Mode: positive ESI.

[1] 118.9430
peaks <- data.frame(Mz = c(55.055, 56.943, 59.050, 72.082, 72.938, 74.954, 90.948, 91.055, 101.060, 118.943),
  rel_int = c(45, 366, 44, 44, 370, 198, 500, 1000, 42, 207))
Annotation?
Likely iron adduct ion: FeCH3O3+. RT 479 s.

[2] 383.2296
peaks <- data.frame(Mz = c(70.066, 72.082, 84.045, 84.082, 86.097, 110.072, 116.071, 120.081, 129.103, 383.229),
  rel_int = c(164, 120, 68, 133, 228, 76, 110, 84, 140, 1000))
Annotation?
Likely formula C18H30N4O5 ([M+H]+, ion C18H31N4O5+). This scan alone may not settle the call. RT 480 s.
Assigned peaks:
- 70.066 C4H8N+
- 72.082 C4H10N+
- 84.045 C4H6NO+
- 84.082 C5H10N+
- 86.097 C5H12N+
- 110.072 C5H8N3+
- 116.071 C5H10NO2+
- 120.081 C8H10N+
- 129.103 C6H13N2O+
- 383.229 C18H31N4O5+ (precursor)

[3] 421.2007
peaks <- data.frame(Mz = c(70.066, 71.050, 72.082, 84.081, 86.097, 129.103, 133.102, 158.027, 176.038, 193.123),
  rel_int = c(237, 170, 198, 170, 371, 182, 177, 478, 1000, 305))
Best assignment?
Tentative formulas, best first: C18H33N2O7S+ 0.72. Assuming C18H33N2O7S+: main product ions: 193.123 C12H17O2+, 176.038 C6H10NO3S+, 158.027 C6H8NO2S+, 133.102 C10H13+, 129.103 C6H13N2O+, 86.097 C5H12N+, 84.081 C5H10N+, 72.082 C4H10N+, 71.050 C4H7O+, 70.066 C4H8N+. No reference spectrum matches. RT 482 s.

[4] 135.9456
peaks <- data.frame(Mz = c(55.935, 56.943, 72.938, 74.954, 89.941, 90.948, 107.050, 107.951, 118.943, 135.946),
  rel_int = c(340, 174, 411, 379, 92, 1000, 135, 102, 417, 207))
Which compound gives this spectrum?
Likely inorganic or metal-containing ion. RT 483 s.

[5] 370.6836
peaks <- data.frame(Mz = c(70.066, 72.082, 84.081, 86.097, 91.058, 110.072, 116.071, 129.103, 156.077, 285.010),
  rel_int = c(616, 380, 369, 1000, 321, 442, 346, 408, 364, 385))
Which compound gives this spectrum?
Low-mass fragments fit 156.077 C6H10N3O2+, 116.071 C5H10NO2+, 110.072 C5H8N3+, 86.097 C5H12N+, 84.081 C5H10N+, 72.082 C4H10N+, 70.066 C4H8N+. Commonly read as 110.072 (histidine immonium), 86.097 (leucine or isoleucine immonium), 84.081 (lysine or pipecolate immonium), though other structures fit. No confident formula. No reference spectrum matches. RT 484 s.

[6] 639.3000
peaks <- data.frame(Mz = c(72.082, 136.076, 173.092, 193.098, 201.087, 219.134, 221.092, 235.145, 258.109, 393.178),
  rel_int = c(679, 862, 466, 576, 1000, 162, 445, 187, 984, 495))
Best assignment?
Low-mass fragments fit 173.092 C7H13N2O3+, 72.082 C4H10N+. No confident formula. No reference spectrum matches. RT 485 s.

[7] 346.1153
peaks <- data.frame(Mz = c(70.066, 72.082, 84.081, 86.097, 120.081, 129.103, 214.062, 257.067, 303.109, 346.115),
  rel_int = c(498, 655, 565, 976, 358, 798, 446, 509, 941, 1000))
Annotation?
Mass differences fit HNCO to 303.109. Low-mass fragments fit 120.081 C8H10N+, 86.097 C5H12N+, 84.081 C5H10N+, 72.082 C4H10N+, 70.066 C4H8N+. Commonly read as 120.081 (phenylalanine immonium), 86.097 (leucine or isoleucine immonium), 84.081 (lysine or pipecolate immonium), though other structures fit. No confident formula. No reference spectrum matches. RT 485 s.

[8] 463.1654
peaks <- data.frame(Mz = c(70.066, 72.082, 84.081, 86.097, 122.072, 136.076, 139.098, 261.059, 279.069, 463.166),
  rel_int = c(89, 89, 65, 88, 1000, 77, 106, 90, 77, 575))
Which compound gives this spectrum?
Tentative formulas, best first: C19H21F2N8O4+ 0.69; C21H27N4O6S+ 0.30. Top candidate: [M+H]+ of C19H20F2N8O4. Assuming C19H21F2N8O4+: peaks explained: 261.059 C12H7F2N4O+, 139.098 C6H11N4+, 136.076 C8H10NO+, 122.072 C6H8N3+, 86.097 C5H12N+, 84.081 C5H10N+, 72.082 C4H10N+, 70.066 C4H8N+. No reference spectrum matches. RT 485 s.

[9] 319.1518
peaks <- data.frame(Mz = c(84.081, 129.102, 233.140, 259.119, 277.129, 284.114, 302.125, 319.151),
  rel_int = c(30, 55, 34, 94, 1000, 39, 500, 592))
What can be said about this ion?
Tentative composition C14H19N6O3+. RT 488 s.
Assigned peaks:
- 129.102 C6H13N2O+
- 259.119 C13H15N4O2+ (loss of CH4N2O)
- 277.129 C13H17N4O3+ (loss of CH2N2)
- 302.125 C14H16N5O3+ (loss of NH3)
- 319.151 C14H19N6O3+ (precursor)

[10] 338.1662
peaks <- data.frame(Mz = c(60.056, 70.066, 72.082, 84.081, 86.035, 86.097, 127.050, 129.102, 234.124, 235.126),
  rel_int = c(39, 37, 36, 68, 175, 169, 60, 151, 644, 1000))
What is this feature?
Low-mass fragments fit 127.050 C5H7N2O2+, 86.097 C5H12N+, 84.081 C5H10N+. Commonly read as 86.097 (leucine or isoleucine immonium), though other structures fit. No confident formula. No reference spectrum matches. RT 488 s.

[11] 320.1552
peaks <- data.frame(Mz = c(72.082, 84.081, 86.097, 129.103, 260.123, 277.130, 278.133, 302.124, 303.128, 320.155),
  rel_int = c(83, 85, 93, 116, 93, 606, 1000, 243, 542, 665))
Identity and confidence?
Tentative composition C14H19N6O3+. The selected precursor is its M+1 isotope peak. RT 490 s.

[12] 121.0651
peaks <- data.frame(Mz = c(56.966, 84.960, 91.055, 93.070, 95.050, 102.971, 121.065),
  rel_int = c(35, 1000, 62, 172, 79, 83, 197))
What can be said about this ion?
The ion is C8H9O+. This scan alone may not settle the call. Much of the strong signal is not assigned to this ion. RT 491 s.

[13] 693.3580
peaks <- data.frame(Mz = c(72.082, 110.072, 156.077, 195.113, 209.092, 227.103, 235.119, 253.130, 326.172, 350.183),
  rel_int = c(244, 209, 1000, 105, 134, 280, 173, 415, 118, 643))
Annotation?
Tentative composition C31H49N8O10+. RT 493 s.
Assigned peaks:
- 72.082 C4H10N+
- 110.072 C5H8N3+
- 156.077 C6H10N3O2+
- 195.113 C10H15N2O2+
- 209.092 C10H13N2O3+
- 227.103 C10H15N2O4+
- 326.172 C15H24N3O5+

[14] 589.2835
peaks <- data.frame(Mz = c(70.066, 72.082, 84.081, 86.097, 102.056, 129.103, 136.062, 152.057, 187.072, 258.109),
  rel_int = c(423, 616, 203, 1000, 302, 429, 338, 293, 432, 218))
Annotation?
Low-mass fragments fit 102.056 C4H8NO2+, 86.097 C5H12N+, 84.081 C5H10N+, 72.082 C4H10N+, 70.066 C4H8N+. Commonly read as 86.097 (leucine or isoleucine immonium), 84.081 (lysine or pipecolate immonium), 70.066 (proline immonium), though other structures fit. No confident formula. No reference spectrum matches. RT 494 s.

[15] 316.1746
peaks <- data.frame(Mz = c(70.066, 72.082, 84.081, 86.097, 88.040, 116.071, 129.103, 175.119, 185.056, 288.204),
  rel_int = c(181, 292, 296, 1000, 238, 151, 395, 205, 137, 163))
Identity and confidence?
Tentative composition C15H26NO6+. This scan alone may not settle the call. RT 494 s.
Assigned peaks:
- 70.066 C4H8N+
- 72.082 C4H10N+
- 84.081 C5H10N+
- 86.097 C5H12N+
- 88.040 C3H6NO2+
- 116.071 C5H10NO2+

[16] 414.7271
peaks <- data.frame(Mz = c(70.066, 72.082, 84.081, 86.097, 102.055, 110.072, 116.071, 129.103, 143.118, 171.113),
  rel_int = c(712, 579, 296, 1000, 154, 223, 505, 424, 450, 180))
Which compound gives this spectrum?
Low-mass fragments fit 116.071 C5H10NO2+, 110.072 C5H8N3+, 102.055 C4H8NO2+, 86.097 C5H12N+, 84.081 C5H10N+, 72.082 C4H10N+, 70.066 C4H8N+. Commonly read as 110.072 (histidine immonium), 86.097 (leucine or isoleucine immonium), 84.081 (lysine or pipecolate immonium), though other structures fit. No confident formula. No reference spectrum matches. RT 495 s.

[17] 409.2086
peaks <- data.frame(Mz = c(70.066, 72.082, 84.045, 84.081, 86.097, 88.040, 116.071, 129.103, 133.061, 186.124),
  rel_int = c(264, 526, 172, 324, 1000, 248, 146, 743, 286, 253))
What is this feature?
Likely formula C19H28N4O6 ([M+H]+, ion C19H29N4O6+). This scan alone may not settle the call. RT 495 s.
Candidates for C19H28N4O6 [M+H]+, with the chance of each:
- 10% CCC(C)C(N)C(=O)NCC(=O)NCC(=O)NC(Cc1ccc(O)cc1)C(=O)O (in silico)
- 90% not listed
Assigned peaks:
- 70.066 C4H8N+
- 72.082 C4H10N+
- 84.045 C4H6NO+
- 84.081 C5H10N+
- 86.097 C5H12N+
- 88.040 C3H6NO2+
- 116.071 C5H10NO2+
- 129.103 C6H13N2O+
- 133.061 C4H9N2O3+
- 186.124 C8H16N3O2+

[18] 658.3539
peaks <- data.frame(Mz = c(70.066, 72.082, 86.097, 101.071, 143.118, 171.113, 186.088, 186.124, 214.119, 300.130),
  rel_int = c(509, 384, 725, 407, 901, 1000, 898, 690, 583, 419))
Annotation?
Low-mass fragments fit 101.071 C4H9N2O+, 86.097 C5H12N+, 72.082 C4H10N+, 70.066 C4H8N+. Commonly read as 86.097 (leucine or isoleucine immonium), 70.066 (proline immonium), though other structures fit. No confident formula. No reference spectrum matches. RT 496 s.

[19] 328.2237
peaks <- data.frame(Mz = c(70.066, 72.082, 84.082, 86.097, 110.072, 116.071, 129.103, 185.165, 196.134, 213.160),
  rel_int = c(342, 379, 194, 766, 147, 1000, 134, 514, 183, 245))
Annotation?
Tentatively Leu-Val-Pro, CC(C)CC(N)C(=O)NC(C(=O)N1CCCC1C(=O)O)C(C)C or a related isomer (C16H29N3O4, [M+H]+). Class: Carboxylic acids and derivatives. RT 496 s.
Candidates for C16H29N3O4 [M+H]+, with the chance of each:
- 10% Ile-Val-Pro, CCC(C)C(N)C(=O)NC(C(=O)N1CCCC1C(=O)O)C(C)C
- 8% Val-Ile-Pro, CCC(C)C(NC(=O)C(N)C(C)C)C(=O)N1CCCC1C(=O)O
- 6% Leu-Val-Pro, CC(C)CC(N)C(=O)NC(C(=O)N1CCCC1C(=O)O)C(C)C
- 4% Val-Leu-Pro, CC(C)CC(NC(=O)C(N)C(C)C)C(=O)N1CCCC1C(=O)O
- 72% not listed
Assigned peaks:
- 70.066 C4H8N+
- 72.082 C4H10N+
- 84.082 C5H10N+
- 86.097 C5H12N+
- 110.072 C5H8N3+
- 116.071 C5H10NO2+
- 129.103 C6H13N2O+
- 185.165 C10H21N2O+
- 196.134 C11H18NO2+
- 213.160 C11H21N2O2+

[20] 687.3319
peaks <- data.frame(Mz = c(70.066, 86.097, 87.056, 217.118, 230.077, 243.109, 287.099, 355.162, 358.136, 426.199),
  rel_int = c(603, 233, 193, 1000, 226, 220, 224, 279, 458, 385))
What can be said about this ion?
Likely formula C28H46N8O12 ([M+H]+, ion C28H47N8O12+). This scan alone may not settle the call. RT 497 s.
Assigned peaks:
- 70.066 C4H8N+
- 86.097 C5H12N+
- 87.056 C3H7N2O+
- 217.118 C9H17N2O4+
- 230.077 C8H12N3O5+

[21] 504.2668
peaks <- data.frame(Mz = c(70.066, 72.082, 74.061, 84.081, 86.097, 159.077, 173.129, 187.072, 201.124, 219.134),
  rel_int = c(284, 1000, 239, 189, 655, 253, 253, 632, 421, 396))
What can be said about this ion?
Likely formula C21H37N5O9 ([M+H]+, ion C21H38N5O9+). This scan alone may not settle the call. RT 497 s.
Assigned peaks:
- 70.066 C4H8N+
- 72.082 C4H10N+
- 74.061 C3H8NO+
- 84.081 C5H10N+
- 86.097 C5H12N+
- 159.077 C6H11N2O3+
- 173.129 C8H17N2O2+
- 187.072 C7H11N2O4+
- 201.124 C9H17N2O3+
- 219.134 C9H19N2O4+

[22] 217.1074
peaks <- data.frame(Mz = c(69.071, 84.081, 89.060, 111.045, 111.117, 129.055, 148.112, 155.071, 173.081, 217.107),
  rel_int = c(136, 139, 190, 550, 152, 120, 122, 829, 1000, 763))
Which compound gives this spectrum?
Low-mass fragments fit 148.112 C10H14N+, 111.117 C8H15+, 111.045 C6H7O2+, 89.060 C4H9O2+, 84.081 C5H10N+, 69.071 C5H9+. Commonly read as 89.060 (polyethylene glycol unit), though other structures fit. No confident formula. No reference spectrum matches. RT 498 s.

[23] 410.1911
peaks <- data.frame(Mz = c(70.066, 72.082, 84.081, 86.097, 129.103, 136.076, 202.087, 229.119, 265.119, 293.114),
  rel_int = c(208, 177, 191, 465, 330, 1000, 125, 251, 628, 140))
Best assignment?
Tentatively Glu-Tyr-Val, CC(C)C(NC(=O)C(Cc1ccc(O)cc1)NC(=O)C(N)CCC(=O)O)C(=O)O or a related isomer (C19H27N3O7, [M+H]+). RT 498 s.
Candidates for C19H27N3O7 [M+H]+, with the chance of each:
- 14% Tyr-Glu-Val, CC(C)C(NC(=O)C(CCC(=O)O)NC(=O)C(N)Cc1ccc(O)cc1)C(=O)O
- 5% Glu-Tyr-Val, CC(C)C(NC(=O)C(Cc1ccc(O)cc1)NC(=O)C(N)CCC(=O)O)C(=O)O
- 81% not listed
Assigned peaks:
- 70.066 C4H8N+
- 72.082 C4H10N+
- 84.081 C5H10N+
- 86.097 C5H12N+
- 129.103 C6H13N2O+
- 136.076 C8H10NO+
- 202.087 C12H12NO2+
- 229.119 C10H17N2O4+
- 265.119 C13H17N2O4+
- 293.114 C14H17N2O5+

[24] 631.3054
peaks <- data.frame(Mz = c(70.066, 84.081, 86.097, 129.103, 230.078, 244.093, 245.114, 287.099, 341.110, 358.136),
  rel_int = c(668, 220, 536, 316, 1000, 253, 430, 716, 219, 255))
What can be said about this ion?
Likely formula C25H42N8O11 ([M+H]+, ion C25H43N8O11+). RT 498 s.
Assigned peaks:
- 70.066 C4H8N+
- 84.081 C5H10N+
- 86.097 C5H12N+
- 129.103 C6H13N2O+
- 230.078 C8H12N3O5+
- 244.093 C9H14N3O5+
- 245.114 C10H17N2O5+

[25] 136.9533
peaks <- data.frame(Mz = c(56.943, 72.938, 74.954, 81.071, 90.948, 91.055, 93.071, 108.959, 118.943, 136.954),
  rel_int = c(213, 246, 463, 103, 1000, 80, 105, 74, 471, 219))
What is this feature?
Likely inorganic or metal-containing ion. RT 499 s.

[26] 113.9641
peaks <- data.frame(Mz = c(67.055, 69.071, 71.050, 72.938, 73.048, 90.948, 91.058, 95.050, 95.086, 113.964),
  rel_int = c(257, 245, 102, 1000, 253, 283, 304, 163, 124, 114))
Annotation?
Likely iron adduct ion: FeC2H4NO+. This scan alone may not settle the call. RT 500 s.

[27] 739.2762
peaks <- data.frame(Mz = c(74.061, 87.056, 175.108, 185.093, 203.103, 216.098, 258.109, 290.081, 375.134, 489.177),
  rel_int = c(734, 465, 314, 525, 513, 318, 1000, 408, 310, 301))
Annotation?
Likely formula C27H46N8O12S2 ([M+H]+, ion C27H47N8O12S2+). RT 500 s.
Assigned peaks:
- 74.061 C3H8NO+
- 87.056 C3H7N2O+
- 175.108 C7H15N2O3+
- 185.093 C8H13N2O3+
- 203.103 C8H15N2O4+
- 216.098 C8H14N3O4+
- 258.109 C10H16N3O5+

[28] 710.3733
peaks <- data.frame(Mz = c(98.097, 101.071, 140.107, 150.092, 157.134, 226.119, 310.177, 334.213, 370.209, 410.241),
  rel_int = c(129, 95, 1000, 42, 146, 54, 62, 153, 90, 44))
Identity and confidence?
Low-mass fragments fit 101.071 C4H9N2O+, 98.097 C6H12N+. No confident formula. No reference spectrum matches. RT 501 s.

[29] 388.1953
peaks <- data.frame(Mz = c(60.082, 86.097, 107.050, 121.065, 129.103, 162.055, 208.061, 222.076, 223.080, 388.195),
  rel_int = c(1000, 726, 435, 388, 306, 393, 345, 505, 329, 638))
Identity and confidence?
Likely formula C21H27N2O5 ([M]+, ion C21H27N2O5+). The selected precursor is its M+1 isotope peak. RT 501 s.

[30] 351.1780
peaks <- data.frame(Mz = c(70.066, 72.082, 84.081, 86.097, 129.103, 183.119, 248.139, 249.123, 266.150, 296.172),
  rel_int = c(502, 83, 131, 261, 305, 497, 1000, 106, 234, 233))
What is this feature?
Low-mass fragments fit 86.097 C5H12N+, 84.081 C5H10N+, 72.082 C4H10N+, 70.066 C4H8N+. Commonly read as 86.097 (leucine or isoleucine immonium), 70.066 (proline immonium), though other structures fit. No confident formula. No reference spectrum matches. RT 501 s.

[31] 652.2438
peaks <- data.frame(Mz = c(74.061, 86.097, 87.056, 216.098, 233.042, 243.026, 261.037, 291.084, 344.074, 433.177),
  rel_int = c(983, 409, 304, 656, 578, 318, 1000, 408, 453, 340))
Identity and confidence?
Low-mass fragments fit 87.056 C3H7N2O+, 86.097 C5H12N+, 74.061 C3H8NO+. No confident formula. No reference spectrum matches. RT 502 s.

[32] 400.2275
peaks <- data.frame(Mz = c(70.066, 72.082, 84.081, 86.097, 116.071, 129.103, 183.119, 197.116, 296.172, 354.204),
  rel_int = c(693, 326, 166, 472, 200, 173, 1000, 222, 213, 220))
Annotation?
Tentative composition C18H31N4O6+. The selected precursor is its M+1 isotope peak. RT 503 s.

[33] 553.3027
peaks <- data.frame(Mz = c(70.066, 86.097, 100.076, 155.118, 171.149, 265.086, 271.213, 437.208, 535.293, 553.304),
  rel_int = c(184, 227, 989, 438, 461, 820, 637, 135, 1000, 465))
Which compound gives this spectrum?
Mass differences fit H2O to 535.293. Low-mass fragments fit 100.076 C5H10NO+, 86.097 C5H12N+, 70.066 C4H8N+. Commonly read as 86.097 (leucine or isoleucine immonium), 70.066 (proline immonium), though other structures fit. Tentative formulas, best first: C30H41N4O6+ 0.40. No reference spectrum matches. RT 503 s.

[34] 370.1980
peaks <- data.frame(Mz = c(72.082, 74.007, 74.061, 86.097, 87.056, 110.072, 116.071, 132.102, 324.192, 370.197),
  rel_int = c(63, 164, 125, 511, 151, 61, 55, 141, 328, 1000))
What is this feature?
Tentative composition C17H28N3O6+. This ion alone may not settle the call. RT 503 s.
Assigned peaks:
- 72.082 C4H10N+
- 74.061 C3H8NO+
- 86.097 C5H12N+
- 87.056 C3H7N2O+
- 110.072 C5H8N3+
- 116.071 C5H10NO2+
- 132.102 C6H14NO2+
- 324.192 C16H26N3O4+ (loss of CH2O2)
- 370.197 C17H28N3O6+ (precursor)

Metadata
Species: Mus musculus
MS platform: Q-Exactive
Study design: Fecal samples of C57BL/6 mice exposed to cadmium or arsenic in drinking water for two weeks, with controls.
Time: 2 weeks exposure
Medium: drinking water
Strain: C57BL/6
Method: nanoLC Q-Exactive positive DDA
Material: feces
Dataset: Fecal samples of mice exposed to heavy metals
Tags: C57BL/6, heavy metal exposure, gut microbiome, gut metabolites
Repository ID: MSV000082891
